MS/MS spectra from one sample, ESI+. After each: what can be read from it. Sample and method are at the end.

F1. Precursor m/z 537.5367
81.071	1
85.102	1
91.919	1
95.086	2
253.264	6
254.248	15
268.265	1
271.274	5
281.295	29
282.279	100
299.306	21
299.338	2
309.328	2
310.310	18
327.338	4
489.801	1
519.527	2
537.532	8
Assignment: Ion C34H69N2O2+, likely [M+H]+ of C34H68N2O2; structure open. Likely class: Fatty Acyls. (p = 0.99). tR 7.4 min.
Possible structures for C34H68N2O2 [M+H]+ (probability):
N-[2-(hexadecanoylamino)ethyl]hexadecanamide, CCCCCCCCCCCCCCCC(=O)NCCNC(=O)CCCCCCCCCCCCCCC 0.30
CCCCCCCCCCCCCCCCCC(=O)NCCNC(=O)CCCCCCCCCCCCC (in silico) 0.04
none of these 0.66
Assigned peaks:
537.532: precursor
310.310: C20H40NO+
299.306: C18H39N2O+
282.279: C18H36NO+
254.248: C16H32NO+

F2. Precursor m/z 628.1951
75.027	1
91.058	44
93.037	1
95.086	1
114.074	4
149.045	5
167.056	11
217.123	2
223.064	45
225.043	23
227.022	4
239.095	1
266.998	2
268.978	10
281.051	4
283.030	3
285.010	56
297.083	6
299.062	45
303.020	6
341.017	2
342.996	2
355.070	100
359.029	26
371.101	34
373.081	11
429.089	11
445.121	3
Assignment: Reads as siloxane background ion. (p = 0.95). tR 6.7 min.

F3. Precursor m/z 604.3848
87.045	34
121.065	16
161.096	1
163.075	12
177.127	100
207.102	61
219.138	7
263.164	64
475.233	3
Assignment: [M+NH4]+ of C34H50O8, probably Cc1cc(CCC(=O)OCCOCCOCCOC(=O)CCc2cc(C)c(O)c(C(C)(C)C)c2)cc(C(C)(C)C)c1O. Likely class: Benzene and substituted derivatives. (p = 0.85). tR 7.0 min.
Possible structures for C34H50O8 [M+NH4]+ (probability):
Cc1cc(CCC(=O)OCCOCCOCCOC(=O)CCc2cc(C)c(O)c(C(C)(C)C)c2)cc(C(C)(C)C)c1O 0.85
none of these 0.15
Assigned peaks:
263.164: C16H23O3+ from *CCOC(=O)CCc1cc(C)c(O)c(C(C)(C)C)c1
219.138: C14H19O2+ from *C(=O)CCc1cc(C)c(O)c(C(C)(C)C)c1
207.102: C12H15O3+
177.127: C12H17O+ from *Cc1cc(C)c(O)c(C(C)(C)C)c1
163.075: C10H11O2+
121.065: C8H9O+
87.045: C4H7O2+

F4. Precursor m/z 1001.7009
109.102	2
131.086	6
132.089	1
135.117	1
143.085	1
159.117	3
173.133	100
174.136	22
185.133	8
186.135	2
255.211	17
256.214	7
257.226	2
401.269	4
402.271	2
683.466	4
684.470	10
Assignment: Small ions: 173.133 C13H17+, 131.086 C10H11+. tR 6.9 min.

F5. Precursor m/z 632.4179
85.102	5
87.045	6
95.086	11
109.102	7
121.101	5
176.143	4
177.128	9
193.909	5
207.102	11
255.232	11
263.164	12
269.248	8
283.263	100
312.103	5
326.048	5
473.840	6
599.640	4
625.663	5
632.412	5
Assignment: Small ions: 109.102 C8H13+, 95.086 C7H11+, 87.045 C4H7O2+. tR 7.4 min.

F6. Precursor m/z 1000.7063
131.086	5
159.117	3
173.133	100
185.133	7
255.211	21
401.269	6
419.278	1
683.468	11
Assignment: Ion formula probably C65H94NO7+. (p = 0.66). tR 7.0 min.
Possible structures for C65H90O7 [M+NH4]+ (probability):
CC(C)c1ccc2c(c1)CCC1C(C)(C(=O)OCC(CO)(COC(=O)C3(C)CCCC4(C)c5ccc(C(C)C)cc5CCC34)COC(=O)C3(C)CCCC4(C)c5ccc(C(C)C)cc5CCC34)CCCC21C 0.45
CC(C)c1ccc2c(c1)CCC1CC(C)(C(=O)OCC(CO)(COC(=O)C3(C)CCCC4(C)c5ccc(C(C)C)cc5CCC34)COC(=O)C3(C)CCCC4(C)c5ccc(C(C)C)cc5CCC34)CCC21C 0.04
none of these 0.51
Assigned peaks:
683.468: C45H63O5+
255.211: C19H27+
185.133: C14H17+
173.133: C13H17+
131.086: C10H11+

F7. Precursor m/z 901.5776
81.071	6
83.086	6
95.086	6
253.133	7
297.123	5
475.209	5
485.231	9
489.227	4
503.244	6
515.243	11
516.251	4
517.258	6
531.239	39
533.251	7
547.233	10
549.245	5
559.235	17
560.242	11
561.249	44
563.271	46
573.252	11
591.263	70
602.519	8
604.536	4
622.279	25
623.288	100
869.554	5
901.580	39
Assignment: Small ions: 95.086 C7H11+, 83.086 C6H11+, 81.071 C6H9+. tR 6.9 min.

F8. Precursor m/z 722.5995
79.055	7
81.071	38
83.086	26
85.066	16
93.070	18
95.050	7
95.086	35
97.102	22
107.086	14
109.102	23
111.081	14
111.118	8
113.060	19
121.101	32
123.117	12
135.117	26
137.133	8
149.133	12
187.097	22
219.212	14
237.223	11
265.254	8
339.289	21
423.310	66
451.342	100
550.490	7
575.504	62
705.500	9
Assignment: Small ions: 149.133 C11H17+, 137.133 C10H17+, 135.117 C10H15+, 123.117 C9H15+, 121.101 C9H13+, 113.060 C6H9O2+, 111.118 C8H15+, 111.081 C7H11O+, 109.102 C8H13+, 107.086 C8H11+, 97.102 C7H13+, 95.086 C7H11+, 95.050 C6H7O+, 93.070 C7H9+, 85.066 C5H9O+, 83.086 C6H11+, 81.071 C6H9+, 79.055 C6H7+. tR 6.9 min.

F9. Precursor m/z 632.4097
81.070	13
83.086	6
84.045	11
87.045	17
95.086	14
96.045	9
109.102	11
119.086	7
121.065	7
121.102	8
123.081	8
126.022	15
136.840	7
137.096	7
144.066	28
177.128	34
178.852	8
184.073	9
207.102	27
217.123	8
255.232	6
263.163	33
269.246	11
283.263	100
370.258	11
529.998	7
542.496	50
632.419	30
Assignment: Small ions: 144.066 C6H10NO3+, 137.096 C9H13O+, 123.081 C8H11O+, 121.102 C9H13+, 121.065 C8H9O+, 119.086 C9H11+, 109.102 C8H13+, 96.045 C5H6NO+, 95.086 C7H11+, 87.045 C4H7O2+, 84.045 C4H6NO+, 83.086 C6H11+, 81.070 C6H9+. tR 6.8 min.

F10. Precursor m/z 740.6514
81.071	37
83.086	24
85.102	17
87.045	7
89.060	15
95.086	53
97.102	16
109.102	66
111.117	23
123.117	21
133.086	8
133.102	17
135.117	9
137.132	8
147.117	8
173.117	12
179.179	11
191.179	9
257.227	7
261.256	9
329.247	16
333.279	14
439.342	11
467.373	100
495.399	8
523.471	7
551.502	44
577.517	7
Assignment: Small ions: 147.117 C11H15+, 137.132 C10H17+, 135.117 C10H15+, 133.102 C10H13+, 123.117 C9H15+, 111.117 C8H15+, 109.102 C8H13+, 97.102 C7H13+, 95.086 C7H11+, 89.060 C4H9O2+, 87.045 C4H7O2+, 85.102 C6H13+, 83.086 C6H11+, 81.071 C6H9+. tR 7.0 min.

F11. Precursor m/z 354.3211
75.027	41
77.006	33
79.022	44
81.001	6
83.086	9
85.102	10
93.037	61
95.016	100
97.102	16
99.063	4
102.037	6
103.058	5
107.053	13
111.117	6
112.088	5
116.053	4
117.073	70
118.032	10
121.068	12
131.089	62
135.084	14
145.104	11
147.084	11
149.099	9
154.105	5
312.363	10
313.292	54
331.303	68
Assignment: Small ions: 111.117 C8H15+, 97.102 C7H13+, 85.102 C6H13+, 83.086 C6H11+. tR 7.2 min.

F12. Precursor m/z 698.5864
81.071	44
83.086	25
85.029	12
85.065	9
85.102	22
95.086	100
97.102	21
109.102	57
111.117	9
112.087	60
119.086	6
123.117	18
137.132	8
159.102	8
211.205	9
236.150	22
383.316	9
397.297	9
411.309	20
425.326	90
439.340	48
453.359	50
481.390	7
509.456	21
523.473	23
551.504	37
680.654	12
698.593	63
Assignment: Small ions: 159.102 C8H15O3+, 123.117 C9H15+, 119.086 C9H11+, 112.087 C5H10N3+, 111.117 C8H15+, 109.102 C8H13+, 97.102 C7H13+, 95.086 C7H11+, 85.102 C6H13+, 85.065 C5H9O+, 85.029 C4H5O2+, 83.086 C6H11+, 81.071 C6H9+. tR 7.5 min.

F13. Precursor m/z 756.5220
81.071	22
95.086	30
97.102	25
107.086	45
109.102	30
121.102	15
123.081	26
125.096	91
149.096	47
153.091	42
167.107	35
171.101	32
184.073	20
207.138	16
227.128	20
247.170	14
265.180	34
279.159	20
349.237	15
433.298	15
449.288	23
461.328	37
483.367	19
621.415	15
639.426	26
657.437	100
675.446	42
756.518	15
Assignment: [M+NH4]+ of C41H70O11; a weak lead is COCC1(O)OC(C2CC(C)C(C3(C)CCC(C4(C)CC(C)C5(OC(CC6CCC(C)C(C(C)C(=O)O)O6)CC(OC)C5C)O4)O3)O2)C(C)CC1C or something close to it. (p = 0.52). tR 7.4 min.
Assigned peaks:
657.437: C39H61O8+
639.426: C39H59O7+
461.328: C28H45O5+
433.298: C26H41O5+
349.237: C21H33O4+
279.159: C16H23O4+
247.170: C16H23O2+
227.128: C12H19O4+
207.138: C13H19O2+
184.073: C9H12O4+•
167.107: C10H15O2+
153.091: C9H13O2+
149.096: C10H13O+
125.096: C8H13O+
123.081: C8H11O+
121.102: C9H13+
109.102: C8H13+
107.086: C8H11+
97.102: C7H13+
95.086: C7H11+
81.071: C6H9+

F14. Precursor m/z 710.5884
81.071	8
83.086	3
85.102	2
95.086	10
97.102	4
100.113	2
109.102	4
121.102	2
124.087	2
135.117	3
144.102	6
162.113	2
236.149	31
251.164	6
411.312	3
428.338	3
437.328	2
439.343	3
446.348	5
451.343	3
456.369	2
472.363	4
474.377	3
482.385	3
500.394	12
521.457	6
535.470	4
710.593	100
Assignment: Small ions: 162.113 C7H16NO3+, 135.117 C10H15+, 124.087 C6H10N3+, 121.102 C9H13+, 109.102 C8H13+, 100.113 C6H14N+, 97.102 C7H13+, 95.086 C7H11+, 85.102 C6H13+, 83.086 C6H11+, 81.071 C6H9+. tR 6.8 min.

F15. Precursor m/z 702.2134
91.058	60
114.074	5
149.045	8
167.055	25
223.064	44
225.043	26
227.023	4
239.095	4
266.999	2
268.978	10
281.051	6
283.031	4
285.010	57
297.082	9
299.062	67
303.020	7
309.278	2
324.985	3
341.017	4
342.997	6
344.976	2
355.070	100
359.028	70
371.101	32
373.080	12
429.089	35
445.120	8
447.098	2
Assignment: Reads as siloxane background ion. (p = 0.95). tR 7.2 min.

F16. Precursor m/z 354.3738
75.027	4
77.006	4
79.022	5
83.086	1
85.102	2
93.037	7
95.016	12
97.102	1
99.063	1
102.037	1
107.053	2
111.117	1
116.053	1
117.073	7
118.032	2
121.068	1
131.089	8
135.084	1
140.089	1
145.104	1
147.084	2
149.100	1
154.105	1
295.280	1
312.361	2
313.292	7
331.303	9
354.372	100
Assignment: Small ions: 111.117 C8H15+, 97.102 C7H13+, 85.102 C6H13+, 83.086 C6H11+. tR 7.2 min.

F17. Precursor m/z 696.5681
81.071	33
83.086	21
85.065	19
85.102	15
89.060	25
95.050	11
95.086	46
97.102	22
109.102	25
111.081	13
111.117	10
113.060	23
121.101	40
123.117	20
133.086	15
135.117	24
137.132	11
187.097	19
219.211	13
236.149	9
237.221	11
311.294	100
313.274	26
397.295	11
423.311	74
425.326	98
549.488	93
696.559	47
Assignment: Small ions: 135.117 C10H15+, 133.086 C6H13O3+, 123.117 C9H15+, 121.101 C9H13+, 113.060 C6H9O2+, 111.117 C8H15+, 111.081 C7H11O+, 109.102 C8H13+, 97.102 C7H13+, 95.086 C7H11+, 95.050 C6H7O+, 89.060 C4H9O2+, 85.102 C6H13+, 85.065 C5H9O+, 83.086 C6H11+, 81.071 C6H9+. Possible markers: 89.060 (polyethylene glycol unit). tR 6.8 min.

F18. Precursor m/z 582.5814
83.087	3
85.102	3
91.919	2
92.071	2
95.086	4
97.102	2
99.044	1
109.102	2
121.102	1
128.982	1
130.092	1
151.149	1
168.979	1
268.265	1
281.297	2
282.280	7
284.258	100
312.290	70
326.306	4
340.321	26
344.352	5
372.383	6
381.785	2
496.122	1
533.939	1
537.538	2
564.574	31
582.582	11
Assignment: The ion is C37H76NO3+. (p = 0.93). tR 7.6 min.
Assigned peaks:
582.582: precursor
564.574: C37H74NO2+
340.321: C21H42NO2+
326.306: C20H40NO2+
312.290: C19H38NO2+
282.280: C18H36NO+

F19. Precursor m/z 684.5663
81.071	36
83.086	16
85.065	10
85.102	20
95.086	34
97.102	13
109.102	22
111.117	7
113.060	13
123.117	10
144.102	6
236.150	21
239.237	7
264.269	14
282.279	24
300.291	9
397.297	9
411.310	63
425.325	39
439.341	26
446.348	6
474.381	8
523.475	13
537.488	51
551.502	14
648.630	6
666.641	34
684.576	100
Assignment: Small ions: 144.102 C7H14NO2+, 123.117 C9H15+, 113.060 C6H9O2+, 111.117 C8H15+, 109.102 C8H13+, 97.102 C7H13+, 95.086 C7H11+, 85.102 C6H13+, 85.065 C5H9O+, 83.086 C6H11+, 81.071 C6H9+. tR 7.3 min.
